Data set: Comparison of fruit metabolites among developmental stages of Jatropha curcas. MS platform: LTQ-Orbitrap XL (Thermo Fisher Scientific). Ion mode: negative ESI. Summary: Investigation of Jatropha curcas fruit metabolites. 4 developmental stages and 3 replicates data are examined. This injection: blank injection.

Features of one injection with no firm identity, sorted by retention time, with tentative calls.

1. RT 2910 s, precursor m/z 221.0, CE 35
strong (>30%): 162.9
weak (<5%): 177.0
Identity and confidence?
The ion is C8H5Cl2O3-. The selected precursor is its M+2 isotope peak.

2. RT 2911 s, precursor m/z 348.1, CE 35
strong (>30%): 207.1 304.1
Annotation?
Tentatively Ampicillin, CC1(C)SC2C(NC(=O)C(N)c3ccccc3)C(=O)N2C1C(=O)O or a related isomer (C16H19N3O4S, [M-H]-). A better scan would help confirm this. Confidence 0.68.
Candidates for C16H19N3O4S [M-H]-, with the chance of each: 68% Ampicillin, CC1(C)SC2C(NC(=O)C(N)c3ccccc3)C(=O)N2C1C(=O)O; 3% Penicillin T, CC1(C)SC2C(NC(=O)Cc3ccc(N)cc3)C(=O)N2C1C(=O)O; 29% not listed

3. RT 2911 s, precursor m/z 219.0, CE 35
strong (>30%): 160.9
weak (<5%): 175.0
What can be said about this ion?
The ion is C8H5Cl2O3-. A better scan would help confirm this.

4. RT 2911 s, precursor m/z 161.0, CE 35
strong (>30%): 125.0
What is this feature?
Ion formula probably C6H3Cl2O-. Possibly formed in the source.

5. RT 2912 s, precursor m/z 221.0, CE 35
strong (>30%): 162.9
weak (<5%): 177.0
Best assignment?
The ion is C8H5Cl2O3-. The selected precursor is its M+2 isotope peak.

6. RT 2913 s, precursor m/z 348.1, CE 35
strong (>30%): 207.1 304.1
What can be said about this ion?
Tentatively Ampicillin, CC1(C)SC2C(NC(=O)C(N)c3ccccc3)C(=O)N2C1C(=O)O or a related isomer (C16H19N3O4S, [M-H]-). A better scan would help confirm this. Confidence 0.68.
Candidates for C16H19N3O4S [M-H]-, with the chance of each: 68% Ampicillin, CC1(C)SC2C(NC(=O)C(N)c3ccccc3)C(=O)N2C1C(=O)O; 3% Penicillin T, CC1(C)SC2C(NC(=O)Cc3ccc(N)cc3)C(=O)N2C1C(=O)O; 29% not listed

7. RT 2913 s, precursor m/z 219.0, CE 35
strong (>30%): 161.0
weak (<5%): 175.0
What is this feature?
Ion formula probably C8H5Cl2O3-.

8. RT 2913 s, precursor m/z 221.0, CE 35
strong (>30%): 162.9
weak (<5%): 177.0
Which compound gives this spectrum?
The ion is C8H5Cl2O3-. The selected precursor is its M+2 isotope peak.

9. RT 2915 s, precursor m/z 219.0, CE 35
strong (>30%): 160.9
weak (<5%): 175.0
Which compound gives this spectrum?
The ion is C8H5Cl2O3-. A better scan would help confirm this.

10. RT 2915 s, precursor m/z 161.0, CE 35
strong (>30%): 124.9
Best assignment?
Ion formula probably C6H3Cl2O-. Possibly formed in the source.

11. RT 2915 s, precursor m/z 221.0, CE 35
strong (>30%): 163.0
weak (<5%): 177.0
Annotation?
Ion formula probably C8H5Cl2O3-. The selected precursor is its M+2 isotope peak.

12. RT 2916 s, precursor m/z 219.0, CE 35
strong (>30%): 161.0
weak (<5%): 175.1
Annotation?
The ion is C8H5Cl2O3-. A better scan would help confirm this.

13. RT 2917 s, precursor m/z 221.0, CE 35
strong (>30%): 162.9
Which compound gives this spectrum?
The ion is C8H5Cl2O3-. The selected precursor is its M+2 isotope peak.

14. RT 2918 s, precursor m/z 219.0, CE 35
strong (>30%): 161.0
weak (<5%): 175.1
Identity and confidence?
The ion is C8H5Cl2O3-. A better scan would help confirm this.

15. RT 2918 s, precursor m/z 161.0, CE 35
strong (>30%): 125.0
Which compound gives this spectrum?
The ion is C6H3Cl2O-. Possibly formed in the source.
